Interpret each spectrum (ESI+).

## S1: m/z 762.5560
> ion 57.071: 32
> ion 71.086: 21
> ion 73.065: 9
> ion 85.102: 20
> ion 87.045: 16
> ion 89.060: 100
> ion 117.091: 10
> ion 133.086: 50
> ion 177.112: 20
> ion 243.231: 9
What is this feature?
C37H80NO14+; most likely C37H76O14 as [M+NH4]+. No structure assigned. Likely class: Organooxygen compounds. CE 27.5.
Possible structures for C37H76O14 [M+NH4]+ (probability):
0.46 CCCCCCCCCCCOCCOCCOCCOCCOCCOCCOCCOCCOCCOCCOCCOCCOCCO
0.54 something else
Assigned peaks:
57.071 C4H9+
71.086 C5H11+
73.065 C4H9O+
85.102 C6H13+
87.045 C4H7O2+
89.060 C4H9O2+
117.091 C6H13O2+
133.086 C6H13O3+
177.112 C8H17O4+
243.231 C15H31O2+

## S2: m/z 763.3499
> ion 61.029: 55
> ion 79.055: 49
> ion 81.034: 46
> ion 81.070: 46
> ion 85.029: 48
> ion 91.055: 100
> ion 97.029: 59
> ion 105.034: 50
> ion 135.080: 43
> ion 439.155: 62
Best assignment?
Low-mass fragments fit 97.029 C5H5O2+, 91.055 C7H7+, 85.029 C4H5O2+, 81.070 C6H9+, 81.034 C5H5O+, 79.055 C6H7+, 61.029 C2H5O2+. Often a marker: 91.055 (benzyl or tropylium); isomers are possible. CE 27.5.

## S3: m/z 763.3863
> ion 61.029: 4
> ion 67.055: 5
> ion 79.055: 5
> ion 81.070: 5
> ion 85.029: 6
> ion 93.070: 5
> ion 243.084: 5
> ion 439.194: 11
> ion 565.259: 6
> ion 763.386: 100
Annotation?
Low-mass fragments fit 93.070 C7H9+, 85.029 C4H5O2+, 81.070 C6H9+, 79.055 C6H7+, 67.055 C5H7+, 61.029 C2H5O2+. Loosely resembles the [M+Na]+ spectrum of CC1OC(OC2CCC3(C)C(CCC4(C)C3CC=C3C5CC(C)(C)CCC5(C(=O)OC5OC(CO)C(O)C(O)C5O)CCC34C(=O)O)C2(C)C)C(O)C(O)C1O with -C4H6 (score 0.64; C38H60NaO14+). CE 27.5.

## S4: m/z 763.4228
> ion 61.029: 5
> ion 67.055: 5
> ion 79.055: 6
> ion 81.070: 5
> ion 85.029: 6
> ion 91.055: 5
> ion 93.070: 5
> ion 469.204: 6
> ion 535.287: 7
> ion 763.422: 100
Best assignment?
Tentative composition C39H64NaO13+. CE 27.5.
Assigned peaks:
61.029 C2H5O2+
67.055 C5H7+
79.055 C6H7+
81.070 C6H9+
85.029 C4H5O2+
91.055 C7H7+
93.070 C7H9+
469.204 C21H34NaO10+
535.287 C27H44NaO9+
763.422 C39H64NaO13+ (precursor)

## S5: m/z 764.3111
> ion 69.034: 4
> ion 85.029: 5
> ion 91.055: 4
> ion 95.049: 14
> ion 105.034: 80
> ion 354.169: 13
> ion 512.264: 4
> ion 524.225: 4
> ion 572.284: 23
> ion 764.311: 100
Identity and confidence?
C37H50NO16+; most likely C37H49NO16 as [M+H]+. No structure assigned. CE 27.5.
Assigned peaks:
69.034 C4H5O+
85.029 C4H5O2+
91.055 C7H7+
95.049 C6H7O+
105.034 C7H5O+
354.169 C21H24NO4+
512.264 C29H38NO7+
764.311 C37H50NO16+ (precursor)

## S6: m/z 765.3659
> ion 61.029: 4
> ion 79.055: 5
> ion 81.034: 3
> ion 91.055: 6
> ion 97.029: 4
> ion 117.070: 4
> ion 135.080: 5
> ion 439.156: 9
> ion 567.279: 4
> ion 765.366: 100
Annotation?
Low-mass fragments fit 117.070 C9H9+, 97.029 C5H5O2+, 91.055 C7H7+, 81.034 C5H5O+, 79.055 C6H7+, 61.029 C2H5O2+. Often a marker: 91.055 (benzyl or tropylium); isomers are possible. CE 27.5.

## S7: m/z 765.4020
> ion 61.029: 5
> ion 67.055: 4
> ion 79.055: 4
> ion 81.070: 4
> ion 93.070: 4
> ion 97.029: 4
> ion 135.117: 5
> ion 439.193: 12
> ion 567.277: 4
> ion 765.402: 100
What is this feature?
Low-mass fragments fit 135.117 C10H15+, 97.029 C5H5O2+, 93.070 C7H9+, 81.070 C6H9+, 79.055 C6H7+, 67.055 C5H7+, 61.029 C2H5O2+. CE 27.5.

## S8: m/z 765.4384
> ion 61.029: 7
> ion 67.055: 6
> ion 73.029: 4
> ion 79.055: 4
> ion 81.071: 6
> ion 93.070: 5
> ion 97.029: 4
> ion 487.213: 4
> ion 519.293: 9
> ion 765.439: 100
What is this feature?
C39H66NaO13+; most likely C39H66O13 as [M+Na]+. No structure assigned. CE 27.5.
Assigned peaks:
61.029 C2H5O2+
67.055 C5H7+
73.029 C3H5O2+
79.055 C6H7+
81.071 C6H9+
93.070 C7H9+
97.029 C5H5O2+
487.213 C21H36NaO11+
519.293 C27H44NaO8+
765.439 C39H66NaO13+ (precursor)

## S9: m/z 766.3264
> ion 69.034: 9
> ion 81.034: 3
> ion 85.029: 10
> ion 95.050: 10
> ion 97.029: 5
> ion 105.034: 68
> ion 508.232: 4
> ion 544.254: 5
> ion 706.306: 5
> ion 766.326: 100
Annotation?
Tentative composition C37H52NO16+. CE 27.5.
Assigned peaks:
69.034 C4H5O+
81.034 C5H5O+
85.029 C4H5O2+
95.050 C6H7O+
97.029 C5H5O2+
105.034 C7H5O+
508.232 C29H34NO7+
544.254 C29H38NO9+
706.306 C35H48NO14+ (C2H4O2 lost)
766.326 C37H52NO16+ (precursor)

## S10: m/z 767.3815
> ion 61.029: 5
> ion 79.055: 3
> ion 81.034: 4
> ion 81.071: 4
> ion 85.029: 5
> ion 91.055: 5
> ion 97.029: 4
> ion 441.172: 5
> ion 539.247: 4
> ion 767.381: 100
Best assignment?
Low-mass fragments fit 97.029 C5H5O2+, 91.055 C7H7+, 85.029 C4H5O2+, 81.071 C6H9+, 81.034 C5H5O+, 79.055 C6H7+, 61.029 C2H5O2+. Often a marker: 91.055 (benzyl or tropylium); isomers are possible. CE 27.5.

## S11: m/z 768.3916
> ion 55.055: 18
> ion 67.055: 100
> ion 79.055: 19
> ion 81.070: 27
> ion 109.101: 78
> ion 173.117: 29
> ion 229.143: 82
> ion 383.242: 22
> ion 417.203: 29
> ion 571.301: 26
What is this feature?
Low-mass fragments fit 109.101 C8H13+, 81.070 C6H9+, 79.055 C6H7+, 67.055 C5H7+. CE 27.5.

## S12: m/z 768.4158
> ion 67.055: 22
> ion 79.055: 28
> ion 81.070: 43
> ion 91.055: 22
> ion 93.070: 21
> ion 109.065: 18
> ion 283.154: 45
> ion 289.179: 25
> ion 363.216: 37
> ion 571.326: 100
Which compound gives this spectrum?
C39H62NO14+; most likely C39H58O14 as [M+NH4]+. No structure assigned. CE 27.5.
Assigned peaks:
67.055 C5H7+
79.055 C6H7+
81.070 C6H9+
91.055 C7H7+
93.070 C7H9+
109.065 C7H9O+
283.154 C15H23O5+
289.179 C18H25O3+
363.216 C21H31O5+
571.326 C33H47O8+ (C6H15NO6 lost)

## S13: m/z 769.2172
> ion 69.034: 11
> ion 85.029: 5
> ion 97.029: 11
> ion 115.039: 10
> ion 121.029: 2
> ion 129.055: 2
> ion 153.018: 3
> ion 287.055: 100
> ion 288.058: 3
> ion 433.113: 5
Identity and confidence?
Tentatively CC(=O)OC1C(C)OC(OCC2OC(Oc3c(-c4ccc(O)cc4)oc4cc(O)cc(O)c4c3=O)C(OC3OCC(O)C(O)C3O)C(O)C2O)C(O)C1O or a related isomer (C34H40O20, [M+H]+). Likely class: Flavonoids. CE 27.5.
Assigned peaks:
69.034 C4H5O+
85.029 C4H5O2+
97.029 C5H5O2+
115.039 C5H7O3+
287.055 C15H11O6+
433.113 C21H21O10+

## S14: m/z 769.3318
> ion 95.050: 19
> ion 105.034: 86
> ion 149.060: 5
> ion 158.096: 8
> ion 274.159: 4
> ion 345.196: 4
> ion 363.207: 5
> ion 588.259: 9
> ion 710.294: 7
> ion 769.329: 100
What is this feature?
Low-mass fragments fit 158.096 C11H12N+, 95.050 C6H7O+. CE 27.5.

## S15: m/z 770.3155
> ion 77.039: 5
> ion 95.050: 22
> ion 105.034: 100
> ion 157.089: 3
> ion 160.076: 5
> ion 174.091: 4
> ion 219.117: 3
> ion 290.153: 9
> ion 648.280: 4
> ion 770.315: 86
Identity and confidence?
Low-mass fragments fit 95.050 C6H7O+, 77.039 C6H5+. CE 27.5.

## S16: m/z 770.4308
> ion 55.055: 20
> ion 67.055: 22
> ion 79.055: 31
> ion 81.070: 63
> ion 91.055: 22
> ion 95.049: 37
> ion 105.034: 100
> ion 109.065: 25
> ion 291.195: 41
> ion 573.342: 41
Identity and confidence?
C39H64NO14+; most likely C39H60O14 as [M+NH4]+. No structure assigned. CE 27.5.
Assigned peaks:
55.055 C4H7+
67.055 C5H7+
79.055 C6H7+
81.070 C6H9+
91.055 C7H7+
95.049 C6H7O+
105.034 C7H5O+
109.065 C7H9O+
291.195 C18H27O3+
573.342 C33H49O8+ (C6H15NO6 lost)

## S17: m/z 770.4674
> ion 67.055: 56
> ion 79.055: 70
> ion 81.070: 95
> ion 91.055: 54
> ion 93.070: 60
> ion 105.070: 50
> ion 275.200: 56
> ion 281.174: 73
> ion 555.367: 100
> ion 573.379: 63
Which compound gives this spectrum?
Low-mass fragments fit 105.070 C8H9+, 93.070 C7H9+, 91.055 C7H7+, 81.070 C6H9+, 79.055 C6H7+, 67.055 C5H7+. Often a marker: 91.055 (benzyl or tropylium); isomers are possible. CE 27.5.

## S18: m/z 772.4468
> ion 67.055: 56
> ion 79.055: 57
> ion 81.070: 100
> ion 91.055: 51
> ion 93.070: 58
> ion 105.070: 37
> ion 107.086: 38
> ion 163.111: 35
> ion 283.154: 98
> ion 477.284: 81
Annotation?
C39H66NO14+; most likely C39H62O14 as [M+NH4]+. No structure assigned. CE 27.5.
Assigned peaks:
67.055 C5H7+
79.055 C6H7+
81.070 C6H9+
91.055 C7H7+
93.070 C7H9+
105.070 C8H9+
107.086 C8H11+
163.111 C11H15O+
283.154 C15H23O5+
477.284 C27H41O7+

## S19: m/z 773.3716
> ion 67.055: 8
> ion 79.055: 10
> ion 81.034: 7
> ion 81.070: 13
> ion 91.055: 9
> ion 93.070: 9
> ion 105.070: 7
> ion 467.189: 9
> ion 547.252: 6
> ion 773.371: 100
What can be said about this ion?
Low-mass fragments fit 105.070 C8H9+, 93.070 C7H9+, 91.055 C7H7+, 81.070 C6H9+, 81.034 C5H5O+, 79.055 C6H7+, 67.055 C5H7+. Often a marker: 91.055 (benzyl or tropylium); isomers are possible. CE 27.5.

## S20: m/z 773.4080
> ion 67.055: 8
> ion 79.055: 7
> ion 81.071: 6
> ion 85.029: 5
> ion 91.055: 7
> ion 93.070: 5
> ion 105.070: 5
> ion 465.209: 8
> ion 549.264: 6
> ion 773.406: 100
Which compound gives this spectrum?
Tentative composition C40H62NaO13+. CE 27.5.
Possible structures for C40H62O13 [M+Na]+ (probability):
0.18 C=C1CC2CCC(O)C=CC(O)C3OC4CCC(CC(=O)CC5C(CC6OC(CCC1O2)CC(C)C6=C)OC(CC(O)CO)C5OC)OC4C(O)C3O
0.06 C=C1CC2CCC(=O)CC3OC4C(O)CC(CCC(O)CC(=O)CC5C(CC6OC(CCC1O2)CC(C)C6=C)OC(CC(O)CO)C5OC)OC4C3O
0.76 something else
Assigned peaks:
67.055 C5H7+
79.055 C6H7+
81.071 C6H9+
85.029 C4H5O2+
91.055 C7H7+
93.070 C7H9+
105.070 C8H9+
465.209 C22H34NaO9+
773.406 C40H62NaO13+ (precursor)

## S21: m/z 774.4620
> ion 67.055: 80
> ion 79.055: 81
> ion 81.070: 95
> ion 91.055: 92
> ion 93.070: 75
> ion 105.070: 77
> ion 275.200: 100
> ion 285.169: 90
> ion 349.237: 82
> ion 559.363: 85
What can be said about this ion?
C39H68NO14+; most likely C39H64O14 as [M+NH4]+. No structure assigned. CE 27.5.
Assigned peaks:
67.055 C5H7+
79.055 C6H7+
81.070 C6H9+
91.055 C7H7+
93.070 C7H9+
105.070 C8H9+
275.200 C18H27O2+
285.169 C15H25O5+
349.237 C21H33O4+

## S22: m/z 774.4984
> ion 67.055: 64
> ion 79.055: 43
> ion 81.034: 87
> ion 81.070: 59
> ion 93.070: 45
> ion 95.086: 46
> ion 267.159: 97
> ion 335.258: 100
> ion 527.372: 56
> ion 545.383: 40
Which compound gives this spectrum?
Low-mass fragments fit 95.086 C7H11+, 93.070 C7H9+, 81.070 C6H9+, 81.034 C5H5O+, 79.055 C6H7+, 67.055 C5H7+. CE 27.5.

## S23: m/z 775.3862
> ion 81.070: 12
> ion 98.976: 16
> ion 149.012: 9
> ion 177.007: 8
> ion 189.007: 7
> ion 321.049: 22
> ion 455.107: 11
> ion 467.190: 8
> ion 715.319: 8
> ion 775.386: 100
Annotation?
Low-mass fragments fit 81.070 C6H9+. CE 27.5.

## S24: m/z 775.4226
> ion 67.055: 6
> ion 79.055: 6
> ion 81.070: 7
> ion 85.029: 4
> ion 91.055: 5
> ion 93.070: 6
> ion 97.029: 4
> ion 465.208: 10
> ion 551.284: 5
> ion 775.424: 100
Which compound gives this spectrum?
Low-mass fragments fit 97.029 C5H5O2+, 93.070 C7H9+, 91.055 C7H7+, 85.029 C4H5O2+, 81.070 C6H9+, 79.055 C6H7+, 67.055 C5H7+. Often a marker: 91.055 (benzyl or tropylium); isomers are possible. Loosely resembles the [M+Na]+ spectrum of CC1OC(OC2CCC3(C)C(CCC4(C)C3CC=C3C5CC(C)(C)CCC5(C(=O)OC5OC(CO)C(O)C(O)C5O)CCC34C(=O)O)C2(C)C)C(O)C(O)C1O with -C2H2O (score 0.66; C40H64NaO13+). CE 27.5.

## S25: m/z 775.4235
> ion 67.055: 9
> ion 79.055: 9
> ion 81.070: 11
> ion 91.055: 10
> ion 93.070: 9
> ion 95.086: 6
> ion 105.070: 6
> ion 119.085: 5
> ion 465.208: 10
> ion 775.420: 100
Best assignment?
Low-mass fragments fit 119.085 C9H11+, 105.070 C8H9+, 95.086 C7H11+, 93.070 C7H9+, 91.055 C7H7+, 81.070 C6H9+, 79.055 C6H7+, 67.055 C5H7+. Often a marker: 91.055 (benzyl or tropylium); isomers are possible. CE 27.5.

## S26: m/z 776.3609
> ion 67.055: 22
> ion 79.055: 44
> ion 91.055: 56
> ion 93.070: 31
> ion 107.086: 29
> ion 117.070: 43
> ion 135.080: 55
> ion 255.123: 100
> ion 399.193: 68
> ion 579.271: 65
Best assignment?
Low-mass fragments fit 135.080 C9H11O+, 117.070 C9H9+, 107.086 C8H11+, 93.070 C7H9+, 91.055 C7H7+, 79.055 C6H7+, 67.055 C5H7+. Often a marker: 91.055 (benzyl or tropylium); isomers are possible. CE 27.5.

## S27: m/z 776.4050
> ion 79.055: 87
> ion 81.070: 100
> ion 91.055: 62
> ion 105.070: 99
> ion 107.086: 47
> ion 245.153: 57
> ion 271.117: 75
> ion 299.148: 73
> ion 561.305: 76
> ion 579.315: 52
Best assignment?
Low-mass fragments fit 107.086 C8H11+, 105.070 C8H9+, 91.055 C7H7+, 81.070 C6H9+, 79.055 C6H7+. Often a marker: 91.055 (benzyl or tropylium); isomers are possible. CE 27.5.

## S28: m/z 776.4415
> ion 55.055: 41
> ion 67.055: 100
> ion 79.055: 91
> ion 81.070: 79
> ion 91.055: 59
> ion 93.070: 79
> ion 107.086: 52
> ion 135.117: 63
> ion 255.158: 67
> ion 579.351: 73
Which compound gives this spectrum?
Low-mass fragments fit 135.117 C10H15+, 107.086 C8H11+, 93.070 C7H9+, 91.055 C7H7+, 81.070 C6H9+, 79.055 C6H7+, 67.055 C5H7+, 55.055 C4H7+. Often a marker: 91.055 (benzyl or tropylium); isomers are possible. CE 27.5.

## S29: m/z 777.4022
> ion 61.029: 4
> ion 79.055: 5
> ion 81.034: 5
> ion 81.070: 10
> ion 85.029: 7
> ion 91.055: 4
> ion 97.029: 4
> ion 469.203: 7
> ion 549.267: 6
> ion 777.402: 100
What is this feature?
Low-mass fragments fit 97.029 C5H5O2+, 91.055 C7H7+, 85.029 C4H5O2+, 81.070 C6H9+, 81.034 C5H5O+, 79.055 C6H7+, 61.029 C2H5O2+. Often a marker: 91.055 (benzyl or tropylium); isomers are possible. CE 27.5.

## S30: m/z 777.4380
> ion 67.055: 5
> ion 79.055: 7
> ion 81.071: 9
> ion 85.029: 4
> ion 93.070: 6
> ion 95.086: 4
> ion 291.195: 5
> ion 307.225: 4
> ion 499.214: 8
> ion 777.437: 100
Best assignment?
Low-mass fragments fit 95.086 C7H11+, 93.070 C7H9+, 85.029 C4H5O2+, 81.071 C6H9+, 79.055 C6H7+, 67.055 C5H7+. CE 27.5.

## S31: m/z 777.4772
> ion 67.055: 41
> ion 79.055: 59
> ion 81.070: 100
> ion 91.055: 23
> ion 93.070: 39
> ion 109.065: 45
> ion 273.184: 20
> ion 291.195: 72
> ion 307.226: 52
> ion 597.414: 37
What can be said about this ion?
Tentative composition C43H69O12+. CE 27.5.
Assigned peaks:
67.055 C5H7+
79.055 C6H7+
81.070 C6H9+
91.055 C7H7+
93.070 C7H9+
109.065 C7H9O+
273.184 C18H25O2+
291.195 C18H27O3+
307.226 C19H31O3+
597.414 C37H57O6+ (C6H12O6 lost)

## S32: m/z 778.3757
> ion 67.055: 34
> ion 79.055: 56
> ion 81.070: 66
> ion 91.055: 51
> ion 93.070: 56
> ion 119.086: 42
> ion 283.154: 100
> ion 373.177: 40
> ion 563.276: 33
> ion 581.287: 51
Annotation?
Low-mass fragments fit 119.086 C9H11+, 93.070 C7H9+, 91.055 C7H7+, 81.070 C6H9+, 79.055 C6H7+, 67.055 C5H7+. Often a marker: 91.055 (benzyl or tropylium); isomers are possible. CE 27.5.

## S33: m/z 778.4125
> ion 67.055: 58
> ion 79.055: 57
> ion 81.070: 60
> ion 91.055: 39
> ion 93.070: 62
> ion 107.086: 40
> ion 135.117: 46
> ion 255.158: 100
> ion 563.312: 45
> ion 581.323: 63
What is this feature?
Low-mass fragments fit 135.117 C10H15+, 107.086 C8H11+, 93.070 C7H9+, 91.055 C7H7+, 81.070 C6H9+, 79.055 C6H7+, 67.055 C5H7+. Often a marker: 91.055 (benzyl or tropylium); isomers are possible. CE 27.5.

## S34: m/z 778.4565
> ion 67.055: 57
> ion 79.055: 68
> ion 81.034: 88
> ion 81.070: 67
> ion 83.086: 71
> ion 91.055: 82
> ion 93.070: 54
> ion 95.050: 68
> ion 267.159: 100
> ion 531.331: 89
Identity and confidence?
Low-mass fragments fit 95.050 C6H7O+, 93.070 C7H9+, 91.055 C7H7+, 83.086 C6H11+, 81.070 C6H9+, 81.034 C5H5O+, 79.055 C6H7+, 67.055 C5H7+. Often a marker: 91.055 (benzyl or tropylium); isomers are possible. CE 27.5.

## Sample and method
Species named by the depositors: Aconitum carmichaelii
MS platform: Q Exactive
Project: Reference metabolome of Aconitum carmichaelii, several tissues, redundant spectra removed
